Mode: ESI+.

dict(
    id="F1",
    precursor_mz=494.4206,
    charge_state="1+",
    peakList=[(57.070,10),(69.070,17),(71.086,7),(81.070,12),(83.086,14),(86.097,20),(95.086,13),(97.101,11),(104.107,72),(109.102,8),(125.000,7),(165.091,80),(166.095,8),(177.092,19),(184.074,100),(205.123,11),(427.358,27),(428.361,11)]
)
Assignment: By mass alone: 109.102 C8H13+, 104.107 C5H14NO+, 97.101 C7H13+, 95.086 C7H11+, 86.097 C5H12N+, 83.086 C6H11+, 81.070 C6H9+, 71.086 C5H11+, 69.070 C5H9+, 57.070 C4H9+. Observed at 5.7 min.

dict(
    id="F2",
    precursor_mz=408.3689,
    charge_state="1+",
    peakList=[(57.070,35,"C4H9+"),(69.070,15,"C5H9+"),(71.086,34,"C5H11+"),(72.081,53),(81.070,24,"C6H9+"),(83.086,20,"C6H11+"),(85.101,22,"C6H13+"),(89.060,44),(95.086,35,"C7H11+"),(109.102,18,"C8H13+"),(113.000,52),(118.087,36),(133.086,16),(143.082,17),(155.011,100),(169.026,93),(170.030,19),(195.124,20,"C8H19O5+")]
)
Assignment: The ion is C22H50NO5+. Class: Organooxygen compounds. This scan alone may not settle the call. Observed at 5.7 min.

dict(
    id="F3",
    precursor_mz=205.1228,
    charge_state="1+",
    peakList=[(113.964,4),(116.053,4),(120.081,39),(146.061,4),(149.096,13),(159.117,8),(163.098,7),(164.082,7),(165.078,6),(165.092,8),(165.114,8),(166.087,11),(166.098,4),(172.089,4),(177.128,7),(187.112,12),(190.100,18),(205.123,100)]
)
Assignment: Neutral losses: H2O to 187.112, CO to 177.128, CH2O2 to 159.117. By mass alone: 159.117 C12H15+, 149.096 C10H13O+. Observed at 5.7 min.

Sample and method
Species: Mus musculus
Instrument: Q-Exactive
Study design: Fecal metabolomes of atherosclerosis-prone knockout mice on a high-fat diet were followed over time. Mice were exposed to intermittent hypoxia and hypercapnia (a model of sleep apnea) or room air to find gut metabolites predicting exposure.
Material: feces
Study: assorted dataset
